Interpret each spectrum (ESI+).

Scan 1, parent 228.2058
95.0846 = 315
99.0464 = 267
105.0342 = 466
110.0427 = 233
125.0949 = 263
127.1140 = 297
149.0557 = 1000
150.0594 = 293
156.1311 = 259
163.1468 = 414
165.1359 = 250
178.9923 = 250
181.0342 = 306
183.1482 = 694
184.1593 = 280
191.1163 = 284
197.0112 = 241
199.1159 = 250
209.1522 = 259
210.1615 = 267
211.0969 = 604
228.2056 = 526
Precursor loses C2H7N to 183.1482. Low-mass fragments fit 95.0846 C7H11+. Formula: undetermined. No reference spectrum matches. RT 204 s.

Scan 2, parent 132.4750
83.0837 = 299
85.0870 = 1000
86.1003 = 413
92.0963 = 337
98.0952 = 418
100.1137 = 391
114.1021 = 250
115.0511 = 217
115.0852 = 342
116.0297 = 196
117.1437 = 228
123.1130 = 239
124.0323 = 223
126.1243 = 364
Formula: undetermined. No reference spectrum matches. RT 197 s.

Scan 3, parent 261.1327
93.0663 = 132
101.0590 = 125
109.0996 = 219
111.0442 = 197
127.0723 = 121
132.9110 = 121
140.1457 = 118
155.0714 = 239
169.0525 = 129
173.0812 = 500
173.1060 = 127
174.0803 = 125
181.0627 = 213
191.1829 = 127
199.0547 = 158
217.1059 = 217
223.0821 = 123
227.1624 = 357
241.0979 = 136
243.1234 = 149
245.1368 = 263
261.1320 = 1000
Precursor loses H2O to 243.1234. Low-mass fragments fit 111.0442 C6H7O2+. Formula: undetermined. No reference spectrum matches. RT 181 s.

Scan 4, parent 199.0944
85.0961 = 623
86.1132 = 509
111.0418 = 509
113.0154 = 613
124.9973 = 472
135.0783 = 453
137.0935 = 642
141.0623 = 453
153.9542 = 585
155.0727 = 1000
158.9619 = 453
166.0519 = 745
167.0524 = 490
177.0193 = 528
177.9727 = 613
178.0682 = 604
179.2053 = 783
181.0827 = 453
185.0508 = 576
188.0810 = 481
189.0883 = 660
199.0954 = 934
Precursor loses H2O to 181.0827, CH2O2 + H2O to 135.0783. Formula: undetermined. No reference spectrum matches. RT 169 s.

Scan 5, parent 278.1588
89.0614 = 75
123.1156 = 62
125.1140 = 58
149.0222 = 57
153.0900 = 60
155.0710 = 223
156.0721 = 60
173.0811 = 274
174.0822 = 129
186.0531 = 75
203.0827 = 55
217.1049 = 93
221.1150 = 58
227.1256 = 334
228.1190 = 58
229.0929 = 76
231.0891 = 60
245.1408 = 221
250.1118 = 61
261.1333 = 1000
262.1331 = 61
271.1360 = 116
Precursor loses NH3 to 261.1333. Candidate ion formulas, none certain: C12H24NO6+, score 0.78. Under C12H24NO6+: peaks explained: 261.1333 C12H21O6+, 217.1049 C10H17O5+, 173.0811 C8H13O4+, 153.0900 C9H13O2+, 149.0222 C8H5O3+, 123.1156 C9H15+. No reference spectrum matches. RT 187 s.

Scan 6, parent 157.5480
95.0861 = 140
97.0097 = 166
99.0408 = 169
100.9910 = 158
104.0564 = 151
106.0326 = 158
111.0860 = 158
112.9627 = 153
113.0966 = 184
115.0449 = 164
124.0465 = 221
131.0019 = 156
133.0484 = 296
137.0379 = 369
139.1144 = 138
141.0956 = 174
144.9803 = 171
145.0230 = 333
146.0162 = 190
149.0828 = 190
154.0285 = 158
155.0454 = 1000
Formula: undetermined. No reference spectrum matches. RT 170 s.

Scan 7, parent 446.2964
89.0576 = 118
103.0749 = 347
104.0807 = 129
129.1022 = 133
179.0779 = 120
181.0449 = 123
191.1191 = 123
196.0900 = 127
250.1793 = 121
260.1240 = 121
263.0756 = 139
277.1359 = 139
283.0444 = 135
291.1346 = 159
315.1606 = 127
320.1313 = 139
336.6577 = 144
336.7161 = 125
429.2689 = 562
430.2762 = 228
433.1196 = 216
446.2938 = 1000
Precursor loses NH3 to 429.2689. Formula: undetermined. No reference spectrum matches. RT 180 s.

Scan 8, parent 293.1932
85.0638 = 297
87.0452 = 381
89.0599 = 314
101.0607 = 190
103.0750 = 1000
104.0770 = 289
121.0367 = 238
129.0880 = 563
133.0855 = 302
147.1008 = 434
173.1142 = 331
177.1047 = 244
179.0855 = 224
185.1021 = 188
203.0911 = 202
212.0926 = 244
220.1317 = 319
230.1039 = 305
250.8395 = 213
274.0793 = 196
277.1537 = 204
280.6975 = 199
Low-mass fragments fit 89.0599 C4H9O2+. Formula: undetermined. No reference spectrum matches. RT 205 s.

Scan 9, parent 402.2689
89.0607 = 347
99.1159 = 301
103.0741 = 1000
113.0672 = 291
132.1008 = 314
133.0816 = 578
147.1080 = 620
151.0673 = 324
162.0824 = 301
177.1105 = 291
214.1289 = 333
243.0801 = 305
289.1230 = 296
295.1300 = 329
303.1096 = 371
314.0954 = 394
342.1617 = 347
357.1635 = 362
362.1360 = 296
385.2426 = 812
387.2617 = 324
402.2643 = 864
Precursor loses NH3 to 385.2426. Low-mass fragments fit 99.1159 C7H15+. Formula: undetermined. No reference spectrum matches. RT 175 s.

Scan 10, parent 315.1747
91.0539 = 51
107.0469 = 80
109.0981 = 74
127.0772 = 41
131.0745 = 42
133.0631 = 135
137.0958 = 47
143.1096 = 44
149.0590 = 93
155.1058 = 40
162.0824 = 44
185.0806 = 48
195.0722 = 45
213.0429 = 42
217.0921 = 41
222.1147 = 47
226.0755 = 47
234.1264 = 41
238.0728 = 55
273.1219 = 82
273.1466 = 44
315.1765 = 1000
Low-mass fragments fit 91.0539 C7H7+. Formula: undetermined. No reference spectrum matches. RT 202 s.

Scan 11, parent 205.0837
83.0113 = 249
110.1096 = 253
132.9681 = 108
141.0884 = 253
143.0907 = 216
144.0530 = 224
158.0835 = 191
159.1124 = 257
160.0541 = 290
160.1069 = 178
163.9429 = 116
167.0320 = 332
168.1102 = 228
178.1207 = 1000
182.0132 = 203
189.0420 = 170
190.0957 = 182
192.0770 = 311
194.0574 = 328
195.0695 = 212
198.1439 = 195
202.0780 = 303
Tentative composition C10H14NaO3+. This ion alone may not settle the call. RT 199 s.

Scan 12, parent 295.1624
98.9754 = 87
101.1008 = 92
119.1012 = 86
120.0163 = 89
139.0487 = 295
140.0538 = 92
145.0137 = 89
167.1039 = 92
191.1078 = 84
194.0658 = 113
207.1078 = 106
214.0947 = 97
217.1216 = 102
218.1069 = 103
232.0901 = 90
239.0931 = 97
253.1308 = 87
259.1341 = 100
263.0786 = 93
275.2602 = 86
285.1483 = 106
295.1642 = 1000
Formula: undetermined. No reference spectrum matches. RT 191 s.

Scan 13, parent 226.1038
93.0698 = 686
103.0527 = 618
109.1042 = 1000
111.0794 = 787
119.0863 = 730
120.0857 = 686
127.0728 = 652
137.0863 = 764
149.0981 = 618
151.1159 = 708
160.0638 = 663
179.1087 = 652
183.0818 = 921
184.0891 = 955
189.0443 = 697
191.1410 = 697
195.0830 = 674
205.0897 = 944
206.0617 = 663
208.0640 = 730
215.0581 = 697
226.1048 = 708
Composition C9H17NNaO4+; not identified further. This ion alone may not settle the call. Some main peaks are unassigned, so the spectrum may be mixed. RT 164 s.

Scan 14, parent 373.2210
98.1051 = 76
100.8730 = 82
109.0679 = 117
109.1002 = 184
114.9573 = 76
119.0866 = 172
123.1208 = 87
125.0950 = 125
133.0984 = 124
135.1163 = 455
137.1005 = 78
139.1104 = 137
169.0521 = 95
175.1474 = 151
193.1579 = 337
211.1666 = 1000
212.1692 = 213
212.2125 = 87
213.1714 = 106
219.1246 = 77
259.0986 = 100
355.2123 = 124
Likely formula C19H32O7 ([M+H]+, ion C19H33O7+). RT 194 s.

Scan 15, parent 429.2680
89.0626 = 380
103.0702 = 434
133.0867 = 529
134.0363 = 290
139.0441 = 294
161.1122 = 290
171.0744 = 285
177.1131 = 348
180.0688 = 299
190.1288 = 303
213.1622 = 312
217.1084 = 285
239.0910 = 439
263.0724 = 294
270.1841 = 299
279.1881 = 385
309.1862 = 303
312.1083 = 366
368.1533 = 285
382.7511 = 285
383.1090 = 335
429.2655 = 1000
Tentative composition C19H41O10+. This spectrum alone may not be enough to confirm it. Some main peaks are unassigned, so the spectrum may be mixed. RT 180 s.

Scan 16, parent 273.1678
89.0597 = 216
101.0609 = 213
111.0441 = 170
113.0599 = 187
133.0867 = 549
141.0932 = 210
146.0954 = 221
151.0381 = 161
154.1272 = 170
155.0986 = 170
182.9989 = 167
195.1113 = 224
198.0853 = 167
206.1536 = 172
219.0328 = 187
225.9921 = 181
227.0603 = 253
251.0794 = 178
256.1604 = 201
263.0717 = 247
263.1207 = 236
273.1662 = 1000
Low-mass fragments fit 146.0954 C10H12N+, 89.0597 C4H9O2+. Formula: undetermined. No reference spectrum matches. RT 179 s.

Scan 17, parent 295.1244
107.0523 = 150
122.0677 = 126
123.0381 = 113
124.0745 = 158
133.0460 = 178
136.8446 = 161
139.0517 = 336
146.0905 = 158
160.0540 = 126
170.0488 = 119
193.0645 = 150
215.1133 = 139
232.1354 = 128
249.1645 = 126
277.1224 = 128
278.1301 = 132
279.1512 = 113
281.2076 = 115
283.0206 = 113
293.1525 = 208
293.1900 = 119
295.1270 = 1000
Formula: undetermined. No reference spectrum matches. RT 162 s.

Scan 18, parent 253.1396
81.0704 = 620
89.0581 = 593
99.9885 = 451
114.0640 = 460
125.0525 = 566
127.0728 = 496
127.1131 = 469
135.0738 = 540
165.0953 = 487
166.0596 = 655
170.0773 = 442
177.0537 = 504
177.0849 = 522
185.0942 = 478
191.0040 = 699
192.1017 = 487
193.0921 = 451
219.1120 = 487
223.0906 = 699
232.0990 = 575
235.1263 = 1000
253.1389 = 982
Low-mass fragments fit 81.0704 C6H9+. Formula: undetermined. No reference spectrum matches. RT 189 s.

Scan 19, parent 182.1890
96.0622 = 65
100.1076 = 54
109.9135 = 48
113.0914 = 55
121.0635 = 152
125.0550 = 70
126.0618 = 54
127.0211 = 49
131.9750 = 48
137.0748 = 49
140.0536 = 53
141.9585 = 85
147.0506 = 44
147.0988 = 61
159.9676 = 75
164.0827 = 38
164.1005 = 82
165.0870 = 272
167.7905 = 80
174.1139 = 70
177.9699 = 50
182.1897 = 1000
Tentative composition C12H24N+. A better scan would help confirm this. RT 173 s.

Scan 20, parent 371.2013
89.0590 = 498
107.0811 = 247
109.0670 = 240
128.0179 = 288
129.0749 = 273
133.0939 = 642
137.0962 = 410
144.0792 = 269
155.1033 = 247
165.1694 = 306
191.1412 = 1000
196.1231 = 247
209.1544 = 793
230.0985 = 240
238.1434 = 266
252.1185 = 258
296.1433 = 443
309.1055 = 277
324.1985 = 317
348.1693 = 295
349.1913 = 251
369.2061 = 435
Low-mass fragments fit 137.0962 C9H13O+, 89.0590 C4H9O2+. Formula: undetermined. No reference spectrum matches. RT 189 s.

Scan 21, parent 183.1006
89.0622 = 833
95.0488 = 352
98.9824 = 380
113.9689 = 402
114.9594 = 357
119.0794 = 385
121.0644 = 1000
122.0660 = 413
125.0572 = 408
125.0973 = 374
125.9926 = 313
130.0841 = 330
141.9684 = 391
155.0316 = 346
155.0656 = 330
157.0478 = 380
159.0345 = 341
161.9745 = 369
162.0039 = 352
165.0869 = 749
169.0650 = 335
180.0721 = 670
Likely formula C10H14O3 ([M+H]+, ion C10H15O3+). Some main peaks are unassigned, so the spectrum may be mixed. RT 197 s.

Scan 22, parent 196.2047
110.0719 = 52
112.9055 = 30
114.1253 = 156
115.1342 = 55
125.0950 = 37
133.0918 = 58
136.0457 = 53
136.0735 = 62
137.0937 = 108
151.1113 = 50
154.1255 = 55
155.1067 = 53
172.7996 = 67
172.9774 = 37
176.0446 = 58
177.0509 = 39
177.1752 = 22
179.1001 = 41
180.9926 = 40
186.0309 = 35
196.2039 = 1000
Tentative composition C13H26N+. A better scan would help confirm this. RT 173 s.

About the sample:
Organism or sample type: Homo sapiens
Mass spectrometer: maXis
Study design: Forensic study of skin chemistry from swabs of volunteers' hands (fingers and palm) and of their personal objects such as phones, keys and wallets. Samples come from many healthy volunteers, analysed by LC-MS/MS.
Preparation in this study: Moist swabs (50% ethanol) extracted in ethanol-water 1:1; reverse phase C18 LC, positive electrospray on a maXis Impact HD QTOF; amitriptyline as internal standard.
Run details: material: skin swab, pinky finger; extract: ethanol-water (1:1); clinical group: healthy; method: C18 reverse phase, ESI positive, maXis Impact HD
Dataset: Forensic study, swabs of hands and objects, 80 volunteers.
